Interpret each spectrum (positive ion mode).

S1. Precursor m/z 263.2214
[89.060,999]
[151.096,634] <C6H15O4+>
[71.086,279] <C5H11+>
[57.071,196] <C4H9+>
[133.086,149]
[215.754,107]
[130.086,61]
[107.071,59] <C4H11O3+>
[231.138,54]
[203.143,37]
[189.091,35]
[245.154,32]
[203.107,32]
Call: Tentatively 2-[2-(2-octoxyethoxy)ethoxy]ethanol, CCCCCCCCOCCOCCOCCO or a related isomer (C14H30O4, [M+H]+). Retention time: 9.0 min.
Ranked candidates for C14H30O4 [M+H]+: 2-[2-(2-octoxyethoxy)ethoxy]ethanol, CCCCCCCCOCCOCCOCCO (0.37) | none of these (0.63)

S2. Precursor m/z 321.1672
[321.168,999] <C16H26NaO5+ precursor>
[289.179,186]
[303.159,171]
[261.184,138]
[261.149,122] <C16H21O3+ (loss of H5NaO2)>
[303.195,105]
[243.138,96] <C16H19O2+ (loss of H7NaO3)>
[83.050,95] <C5H7O+>
[271.169,88]
[133.101,87] <C10H13+>
[219.174,86] <C15H23O+>
[289.143,83]
[219.138,72] <C14H19O2+>
[229.122,71] <C15H17O2+ (loss of CH9NaO3)>
[121.101,67] <C9H13+>
[275.164,67]
[95.086,67] <C7H11+>
[271.133,64]
[201.127,62] <C14H17O+>
[253.123,60]
[247.169,58] <C16H23O2+ (loss of H3NaO3)>
[275.200,58]
[215.143,57] <C15H19O+>
[119.086,55] <C9H11+>
[147.117,54] <C11H15+>
[107.086,53] <C8H11+>
[145.101,53] <C11H13+>
[101.060,52] <C5H9O2+>
[243.174,52]
[229.159,52] <C16H21O+ (loss of H5NaO4)>
[161.096,51] <C11H13O+>
[187.112,50] <C13H15O+>
[215.106,50]
[285.148,50]
[247.133,49] <C15H19O3+ (loss of CH7NaO2)>
[123.081,49] <C8H11O+>
Call: The ion is C16H26NaO5+. This ion alone may not settle the call. Retention time: 9.0 min.

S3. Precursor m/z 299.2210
[235.169,999] <C15H23O2+ (loss of C2H8O2)>
[267.195,613] <C16H27O3+ (loss of CH4O)>
[249.149,608]
[109.101,552] <C8H13+>
[203.180,540] <C15H23+ (loss of C2H8O4)>
[95.086,483] <C7H11+>
[249.185,476] <C16H25O2+ (loss of CH6O2)>
[207.138,472]
[121.101,470] <C9H13+>
[217.995,444]
[133.101,387] <C10H13+>
[107.086,382] <C8H11+>
[93.070,346] <C7H9+>
[281.154,338]
[235.133,326]
[239.143,319]
[189.127,317]
[119.086,315] <C9H11+>
[225.127,312]
[147.117,307] <C11H15+>
[81.070,291] <C6H9+>
[263.200,289]
[217.158,288] <C15H21O+ (loss of C2H10O3)>
[123.117,286] <C9H15+>
[111.081,279] <C7H11O+>
[239.107,271]
[137.096,270] <C9H13O+>
[267.159,265]
[267.138,258]
[189.164,256] <C14H21+>
[83.086,242] <C6H11+>
[125.096,234] <C8H13O+>
[281.175,233]
[231.138,232]
[217.982,232]
[199.148,230] <C15H19+>
Call: Tentatively the lipid FA 16:2;O2 methyl ester (C17H30O4, [M+H]+). Retention time: 9.3 min.

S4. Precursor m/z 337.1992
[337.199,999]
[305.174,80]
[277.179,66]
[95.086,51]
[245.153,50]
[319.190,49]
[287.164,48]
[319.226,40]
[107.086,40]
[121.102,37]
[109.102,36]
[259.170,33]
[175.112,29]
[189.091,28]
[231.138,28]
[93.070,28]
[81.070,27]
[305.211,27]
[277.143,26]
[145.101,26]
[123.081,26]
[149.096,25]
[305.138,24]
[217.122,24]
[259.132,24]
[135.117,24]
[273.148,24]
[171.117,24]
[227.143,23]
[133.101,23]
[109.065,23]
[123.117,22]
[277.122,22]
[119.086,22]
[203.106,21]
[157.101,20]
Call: Mass differences fit H2O to 319.190, CH4O to 305.174, C2H4O2 to 277.179. Small ions: 171.117 C13H15+, 157.101 C12H13+, 149.096 C10H13O+, 145.101 C11H13+, 135.117 C10H15+, 133.101 C10H13+, 123.117 C9H15+, 123.081 C8H11O+, 121.102 C9H13+, 119.086 C9H11+, 109.102 C8H13+, 109.065 C7H9O+, 107.086 C8H11+, 95.086 C7H11+, 93.070 C7H9+, 81.070 C6H9+. Formula: undetermined. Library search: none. Retention time: 9.4 min.

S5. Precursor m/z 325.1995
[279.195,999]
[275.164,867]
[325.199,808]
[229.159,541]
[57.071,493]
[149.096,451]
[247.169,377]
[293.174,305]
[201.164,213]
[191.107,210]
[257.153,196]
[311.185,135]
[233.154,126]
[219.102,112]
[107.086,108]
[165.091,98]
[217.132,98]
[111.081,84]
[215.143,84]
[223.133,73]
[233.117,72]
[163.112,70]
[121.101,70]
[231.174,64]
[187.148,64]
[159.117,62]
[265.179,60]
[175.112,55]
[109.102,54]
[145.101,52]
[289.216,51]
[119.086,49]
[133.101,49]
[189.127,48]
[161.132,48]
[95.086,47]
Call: Mass differences fit CH4O to 293.174, CH2O2 to 279.195. Candidate ion formulas, none certain: C18H29O5+ (score 0.68, explains 83%). Under C18H29O5+: fragment formulas: 311.185 C17H27O5+, 293.174 C17H25O4+, 279.195 C17H27O3+, 275.164 C17H23O3+, 257.153 C17H21O2+, 247.169 C16H23O2+, 233.154 C15H21O2+, 231.174 C16H23O+, 229.159 C16H21O+, 223.133 C13H19O3+, 215.143 C15H19O+, 201.164 C15H21+, 191.107 C12H15O2+, 189.127 C13H17O+, 187.148 C14H19+, 175.112 C12H15O+, 165.091 C10H13O2+, 163.112 C11H15O+, 161.132 C12H17+, 159.117 C12H15+, 149.096 C10H13O+, 145.101 C11H13+, 133.101 C10H13+, 121.101 C9H13+, 119.086 C9H11+, 111.081 C7H11O+, 109.102 C8H13+, 107.086 C8H11+, 95.086 C7H11+, 57.071 C4H9+. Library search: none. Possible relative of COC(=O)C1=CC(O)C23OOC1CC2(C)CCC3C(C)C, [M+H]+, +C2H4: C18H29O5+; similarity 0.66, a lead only. Retention time: 9.4 min.

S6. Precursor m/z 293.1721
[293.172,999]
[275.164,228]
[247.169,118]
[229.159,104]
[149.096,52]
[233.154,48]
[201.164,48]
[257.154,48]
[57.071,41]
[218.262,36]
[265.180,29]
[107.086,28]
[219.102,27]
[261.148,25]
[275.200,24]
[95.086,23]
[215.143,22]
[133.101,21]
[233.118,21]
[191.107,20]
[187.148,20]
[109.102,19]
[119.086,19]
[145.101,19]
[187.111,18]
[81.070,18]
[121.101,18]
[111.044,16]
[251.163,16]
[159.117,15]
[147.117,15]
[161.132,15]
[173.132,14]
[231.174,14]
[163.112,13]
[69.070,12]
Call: Best ion formula, uncertain: C15H26NaO4+. This scan alone may not settle the call. Retention time: 9.5 min.

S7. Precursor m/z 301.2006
[255.159,999] <C14H23O4+ (loss of C2H6O)>
[181.159,301] <C12H21O+>
[237.148,297] <C14H21O3+ (loss of C2H8O2)>
[111.044,129] <C6H7O2+>
[209.154,116] <C13H21O2+ (loss of C3H8O3)>
[163.148,71] <C12H19+>
[269.175,67] <C15H25O4+ (loss of CH4O)>
[95.086,62] <C7H11+>
[219.138,55] <C14H19O2+ (loss of C2H10O3)>
[216.957,52]
[81.071,51] <C6H9+>
[121.101,49] <C9H13+>
[173.133,47] <C13H17+>
[191.143,35]
[107.086,31]
[93.070,31]
Call: Likely formula C16H28O5 ([M+H]+, ion C16H29O5+). Retention time: 9.5 min.

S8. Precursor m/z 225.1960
[225.196,999] <C13H25N2O+ precursor>
[100.112,238] <C6H14N+>
[193.122,63]
[147.117,60] <C11H15+ (loss of C2H10N2O)>
[143.118,50] <C7H15N2O+ (loss of C6H10)>
[165.127,50] <C11H17O+ (loss of C2H8N2)>
[83.086,49] <C6H11+>
[109.102,44] <C8H13+>
[95.086,44] <C7H11+>
[81.070,36] <C6H9+>
[123.117,35] <C9H15+>
[133.101,34] <C10H13+ (loss of C3H12N2O)>
[183.117,31]
[207.138,30]
[69.071,25] <C5H9+>
[119.086,24] <C9H11+>
[151.112,24] <C10H15O+ (loss of C3H10N2)>
[175.111,21]
[57.071,20] <C4H9+>
[165.091,20]
[137.132,19] <C10H17+ (loss of C3H8N2O)>
[61.040,19]
[105.070,18] <C8H9+>
[197.132,17]
[189.163,16]
[107.086,16] <C8H11+>
[97.065,16] <C6H9O+>
[97.102,16] <C7H13+>
[123.081,15] <C8H11O+>
[169.101,15]
[137.096,15] <C9H13O+ (loss of C4H12N2)>
[197.154,14]
[207.174,14]
[189.127,14]
[179.143,13] <C12H19O+ (loss of CH6N2)>
[151.148,13] <C11H19+ (loss of C2H6N2O)>
Call: Tentatively Dicyclohexylurea, O=C(NC1CCCCC1)NC1CCCCC1 (C13H24N2O, [M+H]+). Retention time: 9.6 min.
Ranked candidates for C13H24N2O [M+H]+: Dicyclohexylurea, O=C(NC1CCCCC1)NC1CCCCC1 (0.68) | none of these (0.32)

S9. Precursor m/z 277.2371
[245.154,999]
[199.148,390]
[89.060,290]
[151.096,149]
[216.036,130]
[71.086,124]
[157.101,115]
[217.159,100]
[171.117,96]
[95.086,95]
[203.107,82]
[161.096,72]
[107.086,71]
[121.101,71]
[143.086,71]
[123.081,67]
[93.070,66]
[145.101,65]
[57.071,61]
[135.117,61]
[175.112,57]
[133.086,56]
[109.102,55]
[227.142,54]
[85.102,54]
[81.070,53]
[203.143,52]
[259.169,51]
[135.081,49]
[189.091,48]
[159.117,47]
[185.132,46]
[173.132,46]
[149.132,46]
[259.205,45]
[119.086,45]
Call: The ion is C15H33O4+. Much of the strong signal is not assigned to this ion. Retention time: 9.6 min.

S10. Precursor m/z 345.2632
[277.216,999] <C18H29O2+ (loss of CH8O3)>
[309.242,892] <C19H33O3+ (loss of 2 H2O)>
[113.096,804] <C7H13O+>
[295.226,553] <C18H31O3+ (loss of CH6O2)>
[85.102,511] <C6H13+>
[95.086,483] <C7H11+>
[121.101,456] <C9H13+>
[139.112,409] <C9H15O+>
[215.805,320]
[165.127,273] <C11H17O+>
[149.096,265] <C10H13O+>
[81.070,265] <C6H9+>
[185.117,262] <C10H17O3+>
[217.143,247] <C11H21O4+>
[93.070,237] <C7H9+>
[147.117,235] <C11H15+>
[69.071,230] <C5H9+>
[157.122,188] <C9H17O2+>
[167.107,185] <C10H15O2+>
[183.138,184] <C11H19O2+>
[259.205,173] <C18H27O+ (loss of CH10O4)>
[193.122,171]
[155.107,160] <C9H15O2+>
[291.232,157] <C19H31O2+ (loss of 3 H2O)>
[107.086,154] <C8H11+>
[97.102,153] <C7H13+>
[109.102,150] <C8H13+>
[57.071,143] <C4H9+>
[125.096,131] <C8H13O+>
[67.055,129] <C5H7+>
[99.081,128] <C6H11O+>
[133.101,124] <C10H13+>
[119.086,122] <C9H11+>
[197.154,119] <C12H21O2+>
[313.179,118]
[131.086,118] <C10H11+>
Call: Tentatively the lipid FA 18:1;O3 methyl ester (C19H36O5, [M+H]+). Retention time: 9.6 min.

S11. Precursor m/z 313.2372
[249.185,999] <C16H25O2+ (loss of C2H8O2)>
[95.086,957] <C7H11+>
[121.101,782] <C9H13+>
[109.102,715] <C8H13+>
[81.070,709] <C6H9+>
[218.256,669]
[263.201,606] <C17H27O2+ (loss of CH6O2)>
[313.236,557] <C18H33O4+ precursor>
[57.071,521] <C4H9+>
[133.101,519] <C10H13+>
[281.211,514] <C17H29O3+ (loss of CH4O)>
[295.169,496]
[277.216,491] <C18H29O2+ (loss of 2 H2O)>
[217.195,490] <C16H25+ (loss of C2H8O4)>
[69.071,468] <C5H9+>
[253.122,464]
[253.158,449]
[135.117,436] <C10H15+>
[83.086,426] <C6H11+>
[93.070,410] <C7H9+>
[107.086,408] <C8H11+>
[123.117,380] <C9H15+>
[249.148,379]
[239.107,376]
[119.086,366] <C9H11+>
[147.117,351] <C11H15+>
[239.143,347]
[295.226,338]
[137.096,326] <C9H13O+>
[221.153,316]
[281.174,309]
[185.132,300]
[281.154,300]
[71.086,299] <C5H11+>
[67.055,294] <C5H7+>
[263.164,294]
Call: The ion is C18H33O4+. This scan alone may not settle the call. Retention time: 9.7 min.

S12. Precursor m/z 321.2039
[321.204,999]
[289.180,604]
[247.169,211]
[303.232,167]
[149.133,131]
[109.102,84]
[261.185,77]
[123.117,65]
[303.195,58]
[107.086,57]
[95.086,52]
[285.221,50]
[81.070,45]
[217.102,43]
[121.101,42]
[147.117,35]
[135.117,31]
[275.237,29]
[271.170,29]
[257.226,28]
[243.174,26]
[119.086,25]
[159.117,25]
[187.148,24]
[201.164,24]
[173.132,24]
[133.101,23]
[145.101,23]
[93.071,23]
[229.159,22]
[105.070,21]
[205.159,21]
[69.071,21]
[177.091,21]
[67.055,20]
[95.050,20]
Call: Mass differences fit CH4O to 289.180, C2H4O2 to 261.185. Small ions: 149.133 C11H17+, 135.117 C10H15+, 123.117 C9H15+, 121.101 C9H13+, 109.102 C8H13+, 107.086 C8H11+, 95.086 C7H11+, 81.070 C6H9+. Formula: undetermined. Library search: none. Retention time: 9.8 min.

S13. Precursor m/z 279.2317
[279.232,999] <C18H31O2+ precursor>
[247.169,517]
[109.102,382] <C8H13+>
[95.086,381] <C7H11+>
[137.096,355] <C9H13O+>
[81.070,300] <C6H9+>
[219.174,248] <C15H23O+ (loss of C3H8O)>
[121.101,239] <C9H13+>
[201.164,192] <C15H21+ (loss of C3H10O2)>
[67.055,161] <C5H7+>
[135.117,157] <C10H15+>
[261.221,156] <C18H29O+ (loss of H2O)>
[69.071,151] <C5H9+>
[123.117,151] <C9H15+>
[107.086,149] <C8H11+>
[149.133,144] <C11H17+>
[159.117,142]
[95.050,131] <C6H7O+>
[229.159,119]
[93.070,114] <C7H9+>
[119.086,113] <C9H11+>
[261.185,106]
[133.101,106] <C10H13+>
[243.211,101] <C18H27+ (loss of 2 H2O)>
[147.117,100] <C11H15+>
[145.101,100] <C11H13+>
[173.133,99]
[151.112,99] <C10H15O+>
[83.086,98] <C6H11+>
[139.112,96] <C9H15O+>
[149.096,89] <C10H13O+>
[97.065,80] <C6H9O+>
[216.266,78]
[187.148,77]
[137.133,76] <C10H17+>
[203.179,75] <C15H23+ (loss of C3H8O2)>
Call: The ion is C18H31O2+. Retention time: 9.8 min.

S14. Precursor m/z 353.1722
[321.205,999]
[122.109,674]
[289.179,631]
[109.101,589] <C8H13+>
[215.981,575]
[353.173,468] <C17H30KO5+ precursor>
[121.101,383] <C9H13+>
[95.086,380] <C7H11+>
[303.195,366]
[261.185,353] <C17H25O2+ (loss of H5KO3)>
[123.117,323] <C9H15+>
[81.070,286] <C6H9+>
[215.994,282]
[107.086,261] <C8H11+>
[121.065,246] <C8H9O+>
[149.132,243] <C11H17+>
[190.159,240]
[293.211,233]
[123.081,211] <C8H11O+>
[275.200,202]
[119.086,190] <C9H11+>
[133.101,183] <C10H13+>
[243.174,162] <C17H23O+>
[69.071,162] <C5H9+>
[147.080,162] <C10H11O+>
[135.117,159] <C10H15+>
[111.081,158] <C7H11O+>
[271.169,158]
[93.070,157] <C7H9+>
[83.086,155] <C6H11+>
[159.117,146] <C12H15+>
[97.102,143] <C7H13+>
[335.222,138]
[97.065,138] <C6H9O+>
[125.096,138] <C8H13O+>
[161.096,130] <C11H13O+>
Call: Likely formula C17H30O5 ([M+K]+, ion C17H30KO5+). This ion alone may not settle the call. Retention time: 9.9 min.

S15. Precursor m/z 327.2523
[263.200,999] <C17H27O2+ (loss of C2H8O2)>
[121.101,476] <C9H13+>
[135.117,423] <C10H15+>
[295.227,398] <C18H31O3+ (loss of CH4O)>
[95.086,361] <C7H11+>
[81.070,355] <C6H9+>
[109.101,313] <C8H13+>
[263.164,278]
[149.133,268] <C11H17+>
[107.086,243] <C8H11+>
[93.070,243] <C7H9+>
[277.216,215] <C18H29O2+ (loss of CH6O2)>
[245.190,200] <C17H25O+ (loss of C2H10O3)>
[83.086,196] <C6H11+>
[133.101,184] <C10H13+>
[249.221,176] <C17H29O+ (loss of C2H6O3)>
[218.096,174]
[67.055,170] <C5H7+>
[147.117,169] <C11H15+>
[123.117,164] <C9H15+>
[295.190,160]
[295.169,158]
[267.174,152]
[231.211,145] <C17H27+ (loss of C2H8O4)>
[218.109,143]
[327.252,136] <C19H35O4+ precursor>
[69.071,135] <C5H9+>
[137.096,118] <C9H13O+>
[119.086,116] <C9H11+>
[161.133,113] <C12H17+>
[105.070,113] <C8H9+>
[97.102,113] <C7H13+>
[151.112,111] <C10H15O+>
[309.185,108]
[217.195,108] <C16H25+>
[145.101,104] <C11H13+>
Call: Tentatively dimethyl heptadec-8-enedioate, COC(=O)CCCCCCC=CCCCCCCCC(=O)OC or a related isomer (C19H34O4, [M+H]+). Retention time: 10.0 min.
Ranked candidates for C19H34O4 [M+H]+: dimethyl heptadec-8-enedioate, COC(=O)CCCCCCC=CCCCCCCCC(=O)OC (0.32) | none of these (0.68)

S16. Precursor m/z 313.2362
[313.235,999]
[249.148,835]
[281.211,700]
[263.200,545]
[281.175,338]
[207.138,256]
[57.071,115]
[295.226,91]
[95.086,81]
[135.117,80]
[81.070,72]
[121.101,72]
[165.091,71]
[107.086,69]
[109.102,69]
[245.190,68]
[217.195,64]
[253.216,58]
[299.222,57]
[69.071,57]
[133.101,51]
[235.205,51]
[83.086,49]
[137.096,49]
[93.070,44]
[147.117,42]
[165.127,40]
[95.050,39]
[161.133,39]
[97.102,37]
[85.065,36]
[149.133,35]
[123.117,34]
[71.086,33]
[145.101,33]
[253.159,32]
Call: Mass differences fit H2O to 295.226, CH4O to 281.211. Small ions: 137.096 C9H13O+, 135.117 C10H15+, 121.101 C9H13+, 109.102 C8H13+, 107.086 C8H11+, 95.086 C7H11+, 93.070 C7H9+, 83.086 C6H11+, 81.070 C6H9+, 69.071 C5H9+. Formula: undetermined. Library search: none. Retention time: 10.0 min.

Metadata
Source given for the study: environmental samples
Method: laboratory 8
Extract: PPL solid-phase extraction
Material: algae extract 5% in marine DOM
Title: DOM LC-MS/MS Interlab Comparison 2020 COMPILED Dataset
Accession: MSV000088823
